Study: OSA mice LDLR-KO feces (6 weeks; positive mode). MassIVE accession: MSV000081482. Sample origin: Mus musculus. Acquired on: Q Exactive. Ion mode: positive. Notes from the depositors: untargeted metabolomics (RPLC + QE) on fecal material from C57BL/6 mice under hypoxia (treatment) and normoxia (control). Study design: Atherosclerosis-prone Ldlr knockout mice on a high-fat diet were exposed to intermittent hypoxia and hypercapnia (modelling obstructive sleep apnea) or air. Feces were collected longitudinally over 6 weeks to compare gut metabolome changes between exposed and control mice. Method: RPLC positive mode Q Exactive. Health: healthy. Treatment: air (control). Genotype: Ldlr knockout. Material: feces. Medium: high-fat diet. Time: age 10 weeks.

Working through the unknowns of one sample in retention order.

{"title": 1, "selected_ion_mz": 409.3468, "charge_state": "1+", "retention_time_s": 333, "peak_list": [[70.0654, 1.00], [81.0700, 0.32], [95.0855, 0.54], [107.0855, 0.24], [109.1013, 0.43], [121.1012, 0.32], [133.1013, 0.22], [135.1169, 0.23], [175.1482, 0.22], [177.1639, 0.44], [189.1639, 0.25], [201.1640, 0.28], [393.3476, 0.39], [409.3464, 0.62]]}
Low-mass fragments fit 135.1169 C10H15+, 133.1013 C10H13+, 109.1013 C8H13+, 107.0855 C8H11+, 95.0855 C7H11+, 81.0700 C6H9+, 70.0654 C4H8N+. No formula scored well. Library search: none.

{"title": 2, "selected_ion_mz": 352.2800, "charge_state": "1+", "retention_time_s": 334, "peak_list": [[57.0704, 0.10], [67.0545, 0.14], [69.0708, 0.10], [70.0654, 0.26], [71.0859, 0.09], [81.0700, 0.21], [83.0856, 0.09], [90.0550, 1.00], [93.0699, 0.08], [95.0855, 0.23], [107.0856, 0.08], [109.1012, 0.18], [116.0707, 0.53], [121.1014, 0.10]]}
Low-mass fragments fit 116.0707 C5H10NO2+, 109.1012 C8H13+, 107.0856 C8H11+, 95.0855 C7H11+, 93.0699 C7H9+, 90.0550 C3H8NO2+, 83.0856 C6H11+, 81.0700 C6H9+, 71.0859 C5H11+, 70.0654 C4H8N+, 69.0708 C5H9+, 67.0545 C5H7+, 57.0704 C4H9+. No formula scored well. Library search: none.

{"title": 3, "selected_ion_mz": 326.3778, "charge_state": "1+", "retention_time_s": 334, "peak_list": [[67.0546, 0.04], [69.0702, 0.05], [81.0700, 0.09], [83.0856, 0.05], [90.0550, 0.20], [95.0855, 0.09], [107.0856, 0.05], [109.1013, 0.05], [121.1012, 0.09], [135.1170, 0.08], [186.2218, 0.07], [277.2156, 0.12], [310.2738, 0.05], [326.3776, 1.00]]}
Best ion formula, uncertain: C22H48N+.

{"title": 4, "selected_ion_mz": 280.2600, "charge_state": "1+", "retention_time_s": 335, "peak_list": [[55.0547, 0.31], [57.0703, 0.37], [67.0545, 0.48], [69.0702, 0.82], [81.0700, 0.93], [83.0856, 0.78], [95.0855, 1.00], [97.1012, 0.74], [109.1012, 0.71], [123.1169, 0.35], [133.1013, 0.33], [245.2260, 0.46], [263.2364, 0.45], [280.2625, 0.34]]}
Best ion formula, uncertain: C18H34NO+.
Annotated peaks: m/z 280.2625 C18H34NO+ precursor; m/z 263.2364 C18H31O+ (NH3 lost); m/z 245.2260 C18H29+ (H2O + NH3 lost); m/z 133.1013 C10H13+; m/z 123.1169 C9H15+; m/z 109.1012 C8H13+; m/z 97.1012 C7H13+; m/z 95.0855 C7H11+; m/z 83.0856 C6H11+; m/z 81.0700 C6H9+; m/z 69.0702 C5H9+; m/z 67.0545 C5H7+; m/z 57.0703 C4H9+; m/z 55.0547 C4H7+

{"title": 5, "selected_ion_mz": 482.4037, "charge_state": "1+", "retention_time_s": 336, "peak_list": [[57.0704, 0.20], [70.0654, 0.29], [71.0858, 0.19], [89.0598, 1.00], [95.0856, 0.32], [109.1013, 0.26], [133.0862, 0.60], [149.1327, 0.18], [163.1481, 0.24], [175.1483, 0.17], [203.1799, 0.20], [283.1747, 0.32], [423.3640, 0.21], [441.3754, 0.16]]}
Ion formula C25H56NO7+; adduct and structure open. Class: Organooxygen compounds. This scan alone may not settle the call.
Annotated peaks: m/z 283.1747 C12H27O7+; m/z 203.1799 C15H23+; m/z 175.1483 C13H19+; m/z 163.1481 C12H19+; m/z 149.1327 C11H17+; m/z 109.1013 C8H13+; m/z 95.0856 C7H11+; m/z 71.0858 C5H11+; m/z 57.0704 C4H9+

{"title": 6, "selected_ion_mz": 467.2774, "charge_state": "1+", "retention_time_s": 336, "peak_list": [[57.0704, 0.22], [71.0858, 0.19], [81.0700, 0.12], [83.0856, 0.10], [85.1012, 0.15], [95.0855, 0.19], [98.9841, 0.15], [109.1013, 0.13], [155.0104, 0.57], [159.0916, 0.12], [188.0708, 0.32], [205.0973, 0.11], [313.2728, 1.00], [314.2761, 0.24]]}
Best ion formula, uncertain: C22H44O8P+.
Annotated peaks: m/z 313.2728 C19H37O3+; m/z 205.0973 C9H18O3P+; m/z 155.0104 C3H8O5P+; m/z 109.1013 C8H13+; m/z 98.9841 H4O4P+; m/z 95.0855 C7H11+; m/z 85.1012 C6H13+; m/z 83.0856 C6H11+; m/z 81.0700 C6H9+; m/z 71.0858 C5H11+; m/z 57.0704 C4H9+

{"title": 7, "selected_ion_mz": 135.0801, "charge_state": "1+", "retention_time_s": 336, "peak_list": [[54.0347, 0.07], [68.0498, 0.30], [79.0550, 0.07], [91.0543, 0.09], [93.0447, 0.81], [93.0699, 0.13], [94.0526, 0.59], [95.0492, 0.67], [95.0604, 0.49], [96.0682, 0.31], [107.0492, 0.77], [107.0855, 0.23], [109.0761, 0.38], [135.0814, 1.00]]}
Ion formula C9H11O+; adduct and structure open.

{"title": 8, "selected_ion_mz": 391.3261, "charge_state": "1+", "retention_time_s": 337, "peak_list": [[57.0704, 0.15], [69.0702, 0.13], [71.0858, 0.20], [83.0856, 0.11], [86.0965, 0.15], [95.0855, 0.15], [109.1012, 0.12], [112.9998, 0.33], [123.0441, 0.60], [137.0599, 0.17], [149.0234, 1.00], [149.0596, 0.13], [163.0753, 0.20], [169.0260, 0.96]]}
Low-mass fragments fit 109.1012 C8H13+, 95.0855 C7H11+, 86.0965 C5H12N+, 83.0856 C6H11+, 71.0858 C5H11+, 69.0702 C5H9+, 57.0704 C4H9+. No formula scored well. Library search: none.
